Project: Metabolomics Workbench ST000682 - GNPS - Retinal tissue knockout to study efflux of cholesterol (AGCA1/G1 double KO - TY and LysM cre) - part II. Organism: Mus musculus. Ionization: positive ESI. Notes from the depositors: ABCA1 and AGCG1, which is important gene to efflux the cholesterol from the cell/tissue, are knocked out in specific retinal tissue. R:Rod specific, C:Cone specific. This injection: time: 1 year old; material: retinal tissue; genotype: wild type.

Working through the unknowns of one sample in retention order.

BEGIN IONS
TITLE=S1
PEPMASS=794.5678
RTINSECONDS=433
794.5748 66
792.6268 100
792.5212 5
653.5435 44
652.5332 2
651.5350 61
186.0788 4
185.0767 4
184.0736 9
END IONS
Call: Best ion formula, uncertain: C45H81NO8P+. Likely class: Glycerophospholipids.
Peak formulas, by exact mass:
- 794.5748 C45H81NO8P+ precursor
- 184.0736 C5H15NO4P+

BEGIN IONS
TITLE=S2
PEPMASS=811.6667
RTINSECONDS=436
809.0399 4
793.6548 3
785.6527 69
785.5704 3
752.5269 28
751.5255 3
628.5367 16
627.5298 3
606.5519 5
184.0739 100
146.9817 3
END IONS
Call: C47H92N2O6P+; most likely C47H91N2O6P as [M+H]+. No structure assigned. Likely class: Sphingolipids.
Peak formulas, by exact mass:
- 785.6527 C45H90N2O6P+ (loss of C2H2)
- 184.0739 C5H15NO4P+

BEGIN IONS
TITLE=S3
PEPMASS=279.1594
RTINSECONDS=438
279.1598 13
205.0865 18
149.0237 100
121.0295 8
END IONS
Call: [M+H]+ of C16H22O4; a weak lead is Dibutyl phthalate, CCCCOC(=O)c1ccccc1C(=O)OCCCC or something close to it. Likely class: Benzene and substituted derivatives.
Candidates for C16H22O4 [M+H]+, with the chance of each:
- Octyl hydrogen phthalate, CCCCCCCCOC(=O)c1ccccc1C(=O)O, p=0.30
- Dibutyl phthalate, CCCCOC(=O)c1ccccc1C(=O)OCCCC, p=0.21
- Diisobutyl phthalate, CC(C)COC(=O)c1ccccc1C(=O)OCC(C)C, p=0.06
- MEHP, CCCCC(CC)COC(=O)c1ccccc1C(=O)O, p=0.03
- not listed, p=0.40
Peak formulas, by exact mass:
- 279.1598 C16H23O4+ precursor
- 205.0865 C12H13O3+ (loss of C4H10O)
- 149.0237 C8H5O3+ (loss of C8H18O)
- 121.0295 C7H5O2+ (loss of C9H18O2)

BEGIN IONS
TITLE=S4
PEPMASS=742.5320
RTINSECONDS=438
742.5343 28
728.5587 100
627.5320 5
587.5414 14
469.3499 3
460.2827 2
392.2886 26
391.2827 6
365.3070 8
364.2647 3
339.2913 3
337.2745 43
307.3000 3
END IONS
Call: Best ion formula, uncertain: C39H78NNaO8P+. A better scan would help confirm this.

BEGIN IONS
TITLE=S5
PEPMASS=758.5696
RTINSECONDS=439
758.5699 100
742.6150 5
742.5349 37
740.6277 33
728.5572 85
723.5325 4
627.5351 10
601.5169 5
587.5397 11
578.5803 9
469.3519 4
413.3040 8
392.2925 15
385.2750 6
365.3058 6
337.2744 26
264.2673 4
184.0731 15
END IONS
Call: Best ion formula, uncertain: C42H81NO8P+.
Candidates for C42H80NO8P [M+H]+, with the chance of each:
- PE-NMe(18:2(9Z,12Z)/18:0), CCCCCC=CCC=CCCCCCCCC(=O)OCC(COP(=O)(O)OCCNC)OC(=O)CCCCCCCCCCCCCCCCC, p=0.08
- not listed, p=0.92
Peak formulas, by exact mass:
- 758.5699 C42H81NO8P+ precursor
- 742.5349 C41H77NO8P+ (loss of CH4)
- 728.5572 C41H79NO7P+ (loss of CH2O)
- 723.5325 C42H76O7P+ (loss of H2O + NH3)
- 627.5351 C41H71O4+ (loss of CH10NO4P)
- 601.5169 C39H69O4+ (loss of C3H12NO4P)
- 587.5397 C39H71O3+ (loss of C3H10NO5P)
- 392.2925 C20H43NO4P+
- 385.2750 C25H37O3+
- 365.3058 C23H41O3+
- 337.2744 C21H37O3+
- 264.2673 C18H34N+
- 184.0731 C5H15NO4P+

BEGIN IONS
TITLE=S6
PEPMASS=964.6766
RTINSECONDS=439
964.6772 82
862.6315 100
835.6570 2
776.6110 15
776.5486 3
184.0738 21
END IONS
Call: C58H95NO8P+; most likely C58H94NO8P as [M+H]+. No structure assigned. A better scan would help confirm this.
Peak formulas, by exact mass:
- 964.6772 C58H95NO8P+ precursor
- 776.6110 C50H83NO3P+ (loss of C8H12O5)
- 184.0738 C5H15NO4P+

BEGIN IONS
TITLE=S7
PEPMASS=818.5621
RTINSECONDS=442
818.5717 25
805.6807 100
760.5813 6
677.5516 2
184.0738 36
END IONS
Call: Best ion formula, uncertain: C45H82NNaO8P+. Some main peaks are unassigned, so the spectrum may be mixed.

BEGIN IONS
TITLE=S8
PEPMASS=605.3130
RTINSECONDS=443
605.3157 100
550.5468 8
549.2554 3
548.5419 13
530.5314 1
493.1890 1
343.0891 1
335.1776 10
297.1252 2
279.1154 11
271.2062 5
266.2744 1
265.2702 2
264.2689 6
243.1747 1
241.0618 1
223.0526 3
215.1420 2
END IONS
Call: C33H51O6P2+; most likely C33H50O6P2 as [M+H]+. No structure assigned. Likely class: Benzene and substituted derivatives.
Candidates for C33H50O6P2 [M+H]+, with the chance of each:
- Bis (2,4-di-tert-butylphenyl) pentaerythritol diphosphite, CC(C)(C)c1ccc(OP2OCC3(CO2)COP(Oc2ccc(C(C)(C)C)cc2C(C)(C)C)OC3)c(C(C)(C)C)c1, p=0.22
- CC(C)Cc1ccc(OP2OCC3(COP(Oc4ccc(C(C)(C)C)cc4CC(C)C)OC3)CO2)c(C(C)(C)C)c1, p=0.07
- not listed, p=0.71
Peak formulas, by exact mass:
- 605.3157 C33H51O6P2+ precursor
- 549.2554 C29H43O6P2+ (loss of C4H8)
- 493.1890 C25H35O6P2+ (loss of C8H16)
- 335.1776 C19H28O3P+
- 271.2062 C19H27O+
- 243.1747 C17H23O+
- 223.0526 C11H12O3P+
- 215.1420 C15H19O+

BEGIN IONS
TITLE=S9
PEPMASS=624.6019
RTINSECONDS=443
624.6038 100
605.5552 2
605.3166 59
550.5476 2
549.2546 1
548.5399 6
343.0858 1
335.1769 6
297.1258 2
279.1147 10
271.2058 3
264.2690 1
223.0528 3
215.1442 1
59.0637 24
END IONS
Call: Likely inorganic or metal-containing ion. A better scan would help confirm this.

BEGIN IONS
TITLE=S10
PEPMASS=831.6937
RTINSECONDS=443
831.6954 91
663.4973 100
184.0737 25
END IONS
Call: Best ion formula, uncertain: C47H96N2O7P+.

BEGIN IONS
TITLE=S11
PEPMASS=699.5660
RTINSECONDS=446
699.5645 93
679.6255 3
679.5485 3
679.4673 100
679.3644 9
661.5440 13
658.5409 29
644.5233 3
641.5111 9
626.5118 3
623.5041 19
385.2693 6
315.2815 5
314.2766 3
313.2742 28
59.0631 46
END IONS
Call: Ion formula C43H75N2O5+; adduct and structure open. Another ion of the same compound would help confirm this.

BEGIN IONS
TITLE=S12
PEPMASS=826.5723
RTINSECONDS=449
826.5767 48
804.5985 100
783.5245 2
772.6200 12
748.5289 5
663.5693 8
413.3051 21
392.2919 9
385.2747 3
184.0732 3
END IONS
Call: Best ion formula, uncertain: C47H82NNaO7P+. Another ion of the same compound would help confirm this. Some main peaks are unassigned, so the spectrum may be mixed.

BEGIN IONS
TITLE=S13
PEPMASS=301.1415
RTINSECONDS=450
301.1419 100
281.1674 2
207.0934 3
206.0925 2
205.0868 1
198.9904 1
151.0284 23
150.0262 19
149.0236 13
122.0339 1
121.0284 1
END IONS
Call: Ion formula C16H22NaO4+; adduct and structure open.

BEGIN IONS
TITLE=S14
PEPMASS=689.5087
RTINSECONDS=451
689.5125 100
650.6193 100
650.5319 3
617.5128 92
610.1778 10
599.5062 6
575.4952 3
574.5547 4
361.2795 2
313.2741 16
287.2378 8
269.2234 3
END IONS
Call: Ion formula C43H70NaO5+; adduct and structure open. Another ion of the same compound would help confirm this.

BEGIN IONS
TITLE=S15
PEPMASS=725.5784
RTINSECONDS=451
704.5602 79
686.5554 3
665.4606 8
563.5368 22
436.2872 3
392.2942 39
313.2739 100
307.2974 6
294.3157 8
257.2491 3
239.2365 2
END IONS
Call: Best ion formula, uncertain: C45H77N2O5+. Another ion of the same compound would help confirm this.
Peak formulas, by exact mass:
- 392.2942 C27H38NO+
- 313.2739 C19H37O3+
- 294.3157 C20H40N+

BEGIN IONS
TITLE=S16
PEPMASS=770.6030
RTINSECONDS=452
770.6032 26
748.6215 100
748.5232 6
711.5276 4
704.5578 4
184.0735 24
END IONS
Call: Best ion formula, uncertain: C42H86NNaO7P+. Another ion of the same compound would help confirm this. Some main peaks are unassigned, so the spectrum may be mixed.

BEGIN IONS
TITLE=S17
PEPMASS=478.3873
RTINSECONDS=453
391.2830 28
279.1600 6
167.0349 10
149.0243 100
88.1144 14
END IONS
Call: Best ion formula, uncertain: C29H52NO4+.
Peak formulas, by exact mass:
- 391.2830 C24H39O4+ (loss of C5H13N)
- 279.1600 C16H23O4+ (loss of C13H29N)
- 167.0349 C8H7O4+
- 149.0243 C8H5O3+

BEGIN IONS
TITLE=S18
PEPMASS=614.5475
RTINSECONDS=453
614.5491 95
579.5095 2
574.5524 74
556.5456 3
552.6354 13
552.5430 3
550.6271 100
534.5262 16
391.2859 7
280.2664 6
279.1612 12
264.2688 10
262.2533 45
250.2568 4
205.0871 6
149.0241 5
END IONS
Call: Best ion formula, uncertain: C38H73NNaO3+. A better scan would help confirm this.
Peak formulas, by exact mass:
- 614.5491 C38H73NNaO3+ precursor
- 534.5262 C35H68NO2+ (loss of C3H5NaO)
- 264.2688 C18H34N+
- 262.2533 C18H32N+

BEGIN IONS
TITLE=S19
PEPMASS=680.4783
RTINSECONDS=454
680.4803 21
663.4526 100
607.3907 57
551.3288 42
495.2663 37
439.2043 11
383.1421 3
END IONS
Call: [M+NH4]+ of C42H63O4P; best candidate, uncertain: Tris(2,4-di-tert-butylphenyl)phosphate, CC(C)(C)c1ccc(OP(=O)(Oc2ccc(C(C)(C)C)cc2C(C)(C)C)Oc2ccc(C(C)(C)C)cc2C(C)(C)C)c(C(C)(C)C)c1.
Candidates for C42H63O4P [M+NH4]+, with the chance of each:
- Tris(2,4-di-tert-butylphenyl)phosphate, CC(C)(C)c1ccc(OP(=O)(Oc2ccc(C(C)(C)C)cc2C(C)(C)C)Oc2ccc(C(C)(C)C)cc2C(C)(C)C)c(C(C)(C)C)c1, p=0.53
- tris(3,5-ditert-butylphenyl) phosphate, CC(C)(C)c1cc(OP(=O)(Oc2cc(C(C)(C)C)cc(C(C)(C)C)c2)Oc2cc(C(C)(C)C)cc(C(C)(C)C)c2)cc(C(C)(C)C)c1, p=0.04
- not listed, p=0.43
Peak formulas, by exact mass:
- 680.4803 C42H67NO4P+ precursor
- 663.4526 C42H64O4P+ (loss of NH3)
- 607.3907 C38H56O4P+ (loss of C4H11N)
- 551.3288 C34H48O4P+ (loss of C8H19N)
- 495.2663 C30H40O4P+ (loss of C12H27N)
- 439.2043 C26H32O4P+

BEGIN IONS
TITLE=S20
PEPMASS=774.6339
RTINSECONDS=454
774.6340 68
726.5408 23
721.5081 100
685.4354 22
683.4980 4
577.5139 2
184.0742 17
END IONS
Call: Best ion formula, uncertain: C44H89NO7P+. Some main peaks are unassigned, so the spectrum may be mixed.

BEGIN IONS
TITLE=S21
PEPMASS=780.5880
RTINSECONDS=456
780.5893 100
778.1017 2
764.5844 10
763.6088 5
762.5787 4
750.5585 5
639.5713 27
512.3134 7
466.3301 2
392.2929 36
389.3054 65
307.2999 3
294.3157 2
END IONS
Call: A weak lead: PE O-40:5, C45H82NO7P, [M+H]+.
Peak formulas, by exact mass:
- 780.5893 C45H83NO7P+ precursor
- 762.5787 C45H81NO6P+ (loss of H2O)
- 639.5713 C43H75O3+ (loss of C2H8NO4P)
- 512.3134 C27H47NO6P+
- 389.3054 C25H41O3+
- 307.2999 C21H39O+

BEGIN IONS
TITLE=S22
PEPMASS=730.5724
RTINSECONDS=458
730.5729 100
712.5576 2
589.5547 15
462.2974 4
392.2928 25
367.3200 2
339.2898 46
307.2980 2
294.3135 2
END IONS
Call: A weak lead: PE O-36:2, C41H80NO7P, [M+H]+.
Peak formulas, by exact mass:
- 730.5729 C41H81NO7P+ precursor
- 589.5547 C39H73O3+ (loss of C2H8NO4P)
- 462.2974 C23H45NO6P+
- 339.2898 C21H39O3+
- 307.2980 C21H39O+

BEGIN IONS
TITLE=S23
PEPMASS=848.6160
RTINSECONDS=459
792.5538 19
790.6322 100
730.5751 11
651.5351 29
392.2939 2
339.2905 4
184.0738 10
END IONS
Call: Best ion formula, uncertain: C49H87NO8P+.

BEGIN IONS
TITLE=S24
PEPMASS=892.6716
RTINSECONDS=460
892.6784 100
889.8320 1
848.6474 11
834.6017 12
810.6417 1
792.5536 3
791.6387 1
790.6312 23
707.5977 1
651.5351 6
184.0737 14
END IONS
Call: A weak lead: PC 44:5, C52H94NO8P, [M+H]+. A better scan would help confirm this.
Peak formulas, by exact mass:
- 892.6784 C52H95NO8P+ precursor
- 834.6017 C48H85NO8P+ (loss of C4H10)
- 792.5536 C45H79NO8P+ (loss of C7H16)
- 184.0737 C5H15NO4P+

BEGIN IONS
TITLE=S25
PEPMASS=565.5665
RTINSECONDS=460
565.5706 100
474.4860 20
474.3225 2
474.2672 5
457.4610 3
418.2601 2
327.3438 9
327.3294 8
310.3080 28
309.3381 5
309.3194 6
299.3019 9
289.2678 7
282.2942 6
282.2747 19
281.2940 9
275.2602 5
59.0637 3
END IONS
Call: C36H73N2O2+; most likely C36H72N2O2 as [M+H]+. No structure assigned.
